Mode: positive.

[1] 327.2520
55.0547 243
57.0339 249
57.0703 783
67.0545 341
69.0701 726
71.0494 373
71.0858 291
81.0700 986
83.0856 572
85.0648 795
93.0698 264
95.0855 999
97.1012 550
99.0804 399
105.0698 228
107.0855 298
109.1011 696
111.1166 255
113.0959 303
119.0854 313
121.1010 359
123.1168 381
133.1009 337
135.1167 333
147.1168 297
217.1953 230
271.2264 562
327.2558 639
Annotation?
By mass alone: 135.1167 C10H15+, 123.1168 C9H15+, 119.0854 C9H11+, 113.0959 C7H13O+, 111.1166 C8H15+, 109.1011 C8H13+, 107.0855 C8H11+, 105.0698 C8H9+, 99.0804 C6H11O+, 97.1012 C7H13+, 95.0855 C7H11+, 93.0698 C7H9+, 85.0648 C5H9O+, 83.0856 C6H11+, 81.0700 C6H9+, 71.0858 C5H11+, 71.0494 C4H7O+, 69.0701 C5H9+, 67.0545 C5H7+, 57.0339 C3H5O+, 55.0547 C4H7+. Formula candidates: C19H35O4+ (94% of fragment height). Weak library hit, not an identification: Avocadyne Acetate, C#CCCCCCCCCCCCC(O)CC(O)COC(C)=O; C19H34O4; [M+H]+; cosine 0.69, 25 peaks. RT = 5.9 min

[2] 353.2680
55.0547 194 C4H7+
57.0704 156 C4H9+
67.0546 640 C5H7+
69.0702 198 C5H9+
79.0543 326 C6H7+
81.0700 999 C6H9+
83.0855 169 C6H11+
93.0699 582 C7H9+
95.0855 888 C7H11+
105.0699 197 C8H9+
107.0855 573 C8H11+
109.1011 604 C8H13+
119.0855 269 C9H11+
121.1011 545
123.1167 250 C9H15+
131.0853 315 C10H11+
133.1010 253
135.1167 432 C10H15+
145.1010 316
147.1168 200 C11H15+
149.1325 419 C11H17+
159.1167 261 C12H15+
161.1324 166 C12H17+
163.1477 286 C12H19+
173.1326 293 C13H17+
187.1478 198 C14H19+
243.2106 449 C18H27+
261.2212 946 C18H29O+
Annotation?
Tentatively the lipid MG 18:3 (C21H36O4, [M+H]+). (p = 0.57). RT = 5.9 min

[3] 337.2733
55.0183 68 C3H3O+
55.0547 111 C4H7+
57.0338 93 C3H5O+
67.0545 226 C5H7+
69.0702 216 C5H9+
81.0700 363 C6H9+
83.0856 145 C6H11+
93.0698 252 C7H9+
95.0855 403 C7H11+
97.0647 79 C6H9O+
97.1010 109 C7H13+
99.0439 999 C5H7O2+
105.0334 246 C7H5O+
105.0696 82 C8H9+
107.0853 152 C8H11+
109.1010 325 C8H13+
119.0854 101 C9H11+
121.1010 111
123.1165 98 C9H15+
133.1010 87
135.1166 82 C10H15+
147.1166 83 C11H15+
149.0596 529 C9H9O2+
195.0991 241
209.1149 109
263.2362 80 C18H31O+
319.2262 150
337.2729 358 C21H37O3+ (precursor)
Best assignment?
Tentative composition C21H37O3+. (p = 0.90). RT = 6.0 min

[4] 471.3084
69.0702 61 C5H9+
71.0858 74 C5H11+
81.0700 131 C6H9+
83.0855 82 C6H11+
93.0697 84 C7H9+
95.0855 134 C7H11+
97.1011 62 C7H13+
107.0854 138 C8H11+
109.1011 150 C8H13+
119.0853 94 C9H11+
121.1011 142
123.1166 61 C9H15+
125.0961 101 C8H13O+
133.1011 78
135.1162 76 C10H15+
137.1320 66 C10H17+
145.1013 88
147.1167 72 C11H15+
149.1325 55 C11H17+
157.1011 55 C12H13+
159.1171 74 C12H15+
163.1119 60 C11H15O+
171.1167 59 C13H15+
173.1322 76 C13H17+
187.1480 67 C14H19+
299.2581 170 C18H35O3+
453.3363 71
471.3068 999 C27H44NaO5+ (precursor)
Best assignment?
Tentative composition C27H44NaO5+. This ion alone may not settle the call. (p = 0.72). RT = 6.0 min

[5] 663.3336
55.0546 24
67.0545 31
79.0543 49 C6H7+
81.0700 45 C6H9+
83.0857 71 C6H11+
93.0700 31
95.0853 42 C7H11+
97.1011 155 C7H13+
107.0854 81 C8H11+
109.1010 39
119.0845 27
121.1013 26
125.0960 189 C8H13O+
135.1169 69 C10H15+
145.1012 53
153.0909 30
163.1115 97 C11H15O+
171.1015 22
189.1120 94 C9H17O4+
211.0940 212 C9H16NaO4+
227.1277 221 C12H19O4+
249.1095 999 C12H18NaO4+
437.1583 24
437.2123 162
475.2303 196 C24H36NaO8+
663.3325 299 C33H52NaO12+ (precursor)
Which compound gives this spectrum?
Tentative composition C33H52NaO12+. This ion alone may not settle the call. (p = 0.66). RT = 6.0 min

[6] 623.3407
55.0547 185 C4H7+
67.0546 168 C5H7+
79.0545 162 C6H7+
81.0700 179 C6H9+
83.0856 248 C6H11+
93.0699 200 C7H9+
95.0855 262 C7H11+
97.1012 567 C7H13+
107.0855 351 C8H11+
109.1011 115 C8H13+
119.0852 82 C9H11+
121.1007 133
125.0959 608 C8H13O+
135.0803 112 C9H11O+
135.1167 418 C10H15+
145.1010 211
153.0909 221 C9H13O2+
155.0104 117
163.1116 677 C11H15O+
171.1015 101 C9H15O3+
181.1217 91 C11H17O2+
189.1121 440 C9H17O4+
209.1149 160 C10H18NaO3+
211.0943 115 C9H16NaO4+
227.1277 999 C12H19O4+
397.2223 203 C21H33O7+
435.2343 126 C22H36NaO7+
623.3358 190 C31H52NaO11+ (precursor)
Annotation?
Likely formula C31H52O11 ([M+Na]+, ion C31H52NaO11+). A better scan would help confirm this. (p = 0.76). RT = 6.0 min

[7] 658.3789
55.0547 56 C4H7+
67.0545 43 C5H7+
79.0543 32
81.0701 61 C6H9+
83.0855 75 C6H11+
93.0698 83 C7H9+
95.0853 53 C7H11+
97.1011 198 C7H13+
107.0853 103 C8H11+
119.0855 34
121.1012 60
125.0961 322 C8H13O+
135.0803 41 C9H11O+
135.1167 144 C10H15+
143.1065 24
145.1010 64
153.0907 70 C9H13O2+
163.1116 272 C11H15O+
171.1015 61 C9H15O3+
181.1219 47 C11H17O2+
189.1120 296 C9H17O4+
227.1276 999 C12H19O4+
245.1387 51 C12H21O5+
283.1535 25
397.2212 298 C21H33O7+
415.2319 141 C21H35O8+
453.2472 246 C24H37O8+
623.3445 47
What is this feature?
Likely formula C33H52O12 ([M+NH4]+, ion C33H56NO12+). A better scan would help confirm this. (p = 0.72). RT = 6.0 min

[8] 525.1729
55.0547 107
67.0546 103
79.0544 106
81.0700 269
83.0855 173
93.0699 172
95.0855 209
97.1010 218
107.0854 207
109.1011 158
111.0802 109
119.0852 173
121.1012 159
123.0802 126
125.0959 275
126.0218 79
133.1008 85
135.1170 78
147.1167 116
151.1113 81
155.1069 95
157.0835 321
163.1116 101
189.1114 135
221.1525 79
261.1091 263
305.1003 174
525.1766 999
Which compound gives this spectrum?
By mass alone: 163.1116 C11H15O+, 155.1069 C9H15O2+, 151.1113 C10H15O+, 147.1167 C11H15+, 135.1170 C10H15+, 125.0959 C8H13O+, 123.0802 C8H11O+, 119.0852 C9H11+, 111.0802 C7H11O+, 109.1011 C8H13+, 107.0854 C8H11+, 97.1010 C7H13+, 95.0855 C7H11+, 93.0699 C7H9+, 83.0855 C6H11+, 81.0700 C6H9+, 79.0544 C6H7+, 67.0546 C5H7+, 55.0547 C4H7+. Formula candidates: C26H30NaO10+ (96% of fragment height). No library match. RT = 6.0 min

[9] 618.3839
55.0547 88 C4H7+
67.0545 89 C5H7+
79.0545 42 C6H7+
81.0700 140 C6H9+
83.0856 135 C6H11+
93.0698 63 C7H9+
97.1012 399 C7H13+
107.0855 131 C8H11+
109.1011 61 C8H13+
111.0804 43 C7H11O+
123.1167 281 C9H15+
125.0960 546 C8H13O+
133.1011 122
135.0804 54 C9H11O+
143.1068 50 C8H15O2+
151.1113 43 C10H15O+
153.0908 88 C9H13O2+
171.1014 115 C9H15O3+
187.1329 132 C10H19O3+
189.1120 461 C9H17O4+
227.1277 999 C12H19O4+
243.1583 41 C13H23O4+
245.1388 77 C12H21O5+
395.2432 34
397.2220 306 C21H33O7+
413.2534 441 C22H37O7+
415.2325 216 C21H35O8+
583.3483 94 C31H51O10+
What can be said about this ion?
Tentative composition C31H56NO11+. RT = 6.0 min

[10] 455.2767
55.0547 26
57.0339 66 C3H5O+
57.0703 49 C4H9+
69.0701 68 C5H9+
71.0858 46 C5H11+
81.0699 30
83.0856 82 C6H11+
85.1012 24
95.0855 41 C7H11+
97.1011 82 C7H13+
98.9841 437 H4O4P+
109.1010 31
111.1167 38
155.0102 999 C3H8O5P+
173.0208 130 C3H10O6P+
229.0471 116 C6H14O7P+
What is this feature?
Tentatively the lipid LPG O-15:1 (C21H43O8P, [M+H]+). (p = 0.51). RT = 6.1 min

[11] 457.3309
57.0704 71 C4H9+
69.0702 83 C5H9+
71.0859 60 C5H11+
75.0443 138 C3H7O2+
81.0700 85 C6H9+
83.0856 104 C6H11+
85.1013 60 C6H13+
93.0699 62 C7H9+
95.0854 83 C7H11+
97.1012 74 C7H13+
98.9841 449
105.0697 50 C8H9+
107.0855 81 C8H11+
109.1010 85 C8H13+
119.0855 69 C9H11+
121.1010 78
123.1163 47 C9H15+
125.0961 65 C8H13O+
133.1012 49
147.1169 68 C11H15+
149.0960 59 C10H13O+
149.1328 49 C11H17+
155.0103 288
156.0137 84
157.0146 115
173.0209 185
310.3102 58
457.3287 999 C29H45O4+ (precursor)
Identity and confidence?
Likely formula C29H44O4 ([M+H]+, ion C29H45O4+). A better scan would help confirm this. (p = 0.77). RT = 6.1 min

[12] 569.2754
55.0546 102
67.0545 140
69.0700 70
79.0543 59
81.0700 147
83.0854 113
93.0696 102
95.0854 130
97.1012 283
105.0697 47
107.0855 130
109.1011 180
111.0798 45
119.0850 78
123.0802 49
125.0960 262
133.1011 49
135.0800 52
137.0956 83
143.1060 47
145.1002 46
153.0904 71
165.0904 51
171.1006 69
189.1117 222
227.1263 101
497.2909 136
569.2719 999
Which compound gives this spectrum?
By mass alone: 137.0956 C9H13O+, 135.0800 C9H11O+, 125.0960 C8H13O+, 123.0802 C8H11O+, 119.0850 C9H11+, 109.1011 C8H13+, 107.0855 C8H11+, 105.0697 C8H9+, 97.1012 C7H13+, 95.0854 C7H11+, 93.0696 C7H9+, 83.0854 C6H11+, 81.0700 C6H9+, 79.0543 C6H7+, 69.0700 C5H9+, 67.0545 C5H7+, 55.0546 C4H7+. Formula candidates: C32H41O9+ (92% of fragment height). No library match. RT = 6.1 min

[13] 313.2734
55.0547 77 C4H7+
57.0339 215 C3H5O+
57.0703 679 C4H9+
67.0545 124 C5H7+
69.0702 156 C5H9+
71.0858 526 C5H11+
81.0700 261 C6H9+
83.0856 208 C6H11+
85.0647 28 C5H9O+
85.1012 321 C6H13+
89.0598 45
93.0698 42 C7H9+
95.0855 389 C7H11+
97.1012 114 C7H13+
103.0754 45 C5H11O2+
105.0698 26
107.0856 41 C8H11+
109.1011 200 C8H13+
111.1167 24
121.1008 41
123.1166 88 C9H15+
133.1013 25
137.1323 38 C10H17+
159.1169 45 C12H15+
239.2369 46 C16H31O+
257.2471 95 C16H33O2+
277.2160 25
313.2737 999 C19H37O3+ (precursor)
What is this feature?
Probably MG 16:0, C19H38O4, as [M+H-H2O]+. (p = 0.83). RT = 6.1 min

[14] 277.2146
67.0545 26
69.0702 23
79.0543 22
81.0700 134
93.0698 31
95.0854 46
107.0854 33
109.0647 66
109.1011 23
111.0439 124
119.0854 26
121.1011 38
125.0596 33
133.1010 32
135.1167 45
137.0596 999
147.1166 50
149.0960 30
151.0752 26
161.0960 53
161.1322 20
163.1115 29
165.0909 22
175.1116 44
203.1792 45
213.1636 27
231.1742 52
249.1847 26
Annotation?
Tentative composition C16H30NaO2+. This ion alone may not settle the call. RT = 6.2 min

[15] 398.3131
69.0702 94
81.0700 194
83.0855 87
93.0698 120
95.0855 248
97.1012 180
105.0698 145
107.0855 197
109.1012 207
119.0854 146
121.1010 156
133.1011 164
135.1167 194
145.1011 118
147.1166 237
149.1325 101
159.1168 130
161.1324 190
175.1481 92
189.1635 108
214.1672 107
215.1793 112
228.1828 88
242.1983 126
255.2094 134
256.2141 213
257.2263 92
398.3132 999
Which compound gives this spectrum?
Composition C27H41O2+; not identified further. Likely class: Steroids and steroid derivatives. What was isolated is the M+1 isotope of that ion. (p = 0.94). RT = 6.2 min

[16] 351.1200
55.0547 47 C4H7+
57.0703 53 C4H9+
67.0545 98 C5H7+
69.0701 77 C5H9+
71.0858 45 C5H11+
79.0543 70 C6H7+
81.0336 51 C5H5O+
81.0700 142 C6H9+
83.0856 44 C6H11+
85.0648 40 C5H9O+
93.0697 120 C7H9+
95.0491 73 C6H7O+
95.0854 110 C7H11+
99.0803 45 C6H11O+
105.0697 77 C8H9+
107.0854 108 C8H11+
109.1011 95 C8H13+
119.0853 59 C9H11+
121.1011 79
133.1012 75
135.1166 45 C10H15+
147.1165 54 C11H15+
151.1117 154 C10H15O+
161.1323 44 C12H17+
277.2159 130
305.2473 47
333.2421 394
351.1201 999 C19H20NaO5+ (precursor)
Best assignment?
Likely formula C19H20O5 ([M+Na]+, ion C19H20NaO5+). This ion alone may not settle the call. (p = 0.90). RT = 6.2 min

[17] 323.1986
109.0048 45 C2H6O3P+
136.9997 999 C3H6O4P+
155.0102 142 C3H8O5P+
193.0622 35
211.0728 179 C7H16O5P+
267.1353 49 C11H24O5P+
Identity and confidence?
[M+H]+ of C15H31O5P, probably butyl 3-dibutoxyphosphorylpropanoate, CCCCOC(=O)CCP(=O)(OCCCC)OCCCC. Likely class: Organic phosphonic acids and derivatives. (p = 0.73). RT = 6.2 min.
Ranked candidates for C15H31O5P [M+H]+: 0.73 butyl 3-dibutoxyphosphorylpropanoate, CCCCOC(=O)CCP(=O)(OCCCC)OCCCC | 0.27 none of these

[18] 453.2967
67.0546 50 C5H7+
69.0702 74 C5H9+
81.0701 115 C6H9+
83.0855 74 C6H11+
93.0699 73 C7H9+
95.0855 162 C7H11+
97.1010 80 C7H13+
105.0699 52 C8H9+
107.0854 113 C8H11+
109.1011 137 C8H13+
119.0856 76 C9H11+
121.1010 90
123.1165 64 C9H15+
125.0960 86 C8H13O+
133.1010 89
135.1167 75 C10H15+
145.1011 64
147.1169 53 C11H15+
159.1170 91 C12H15+
161.1324 55 C12H17+
163.1114 68 C11H15O+
173.1324 85 C13H17+
175.1484 53 C13H19+
187.1481 76 C14H19+
189.1109 53
189.1635 50 C14H21+
227.1261 64 C10H20NaO4+
453.2949 999 C27H42NaO4+ (precursor)
What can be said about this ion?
Tentative composition C27H42NaO4+. This ion alone may not settle the call. (p = 0.71). RT = 6.2 min

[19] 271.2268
55.0547 269 C4H7+
57.0704 295 C4H9+
67.0546 345 C5H7+
69.0702 723 C5H9+
81.0700 858 C6H9+
83.0856 504 C6H11+
91.0541 257 C7H7+
93.0698 441 C7H9+
95.0854 898 C7H11+
97.1011 424 C7H13+
105.0699 398 C8H9+
107.0855 532 C8H11+
109.1012 728 C8H13+
119.0854 570 C9H11+
121.1010 460
123.1167 313 C9H15+
133.1011 774
135.1168 399 C10H15+
145.1012 309
147.1168 565 C11H15+
159.1168 398
161.1325 999
175.1478 248 C13H19+
201.1633 305 C15H21+
213.1636 272
217.1952 720 C16H25+
235.2054 288 C16H27O+
253.1948 915
Which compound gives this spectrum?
Tentative composition C16H31O3+. (p = 0.66). RT = 6.2 min

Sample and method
Source given for the study: environmental samples
Instrument: Q Exactive
Preparation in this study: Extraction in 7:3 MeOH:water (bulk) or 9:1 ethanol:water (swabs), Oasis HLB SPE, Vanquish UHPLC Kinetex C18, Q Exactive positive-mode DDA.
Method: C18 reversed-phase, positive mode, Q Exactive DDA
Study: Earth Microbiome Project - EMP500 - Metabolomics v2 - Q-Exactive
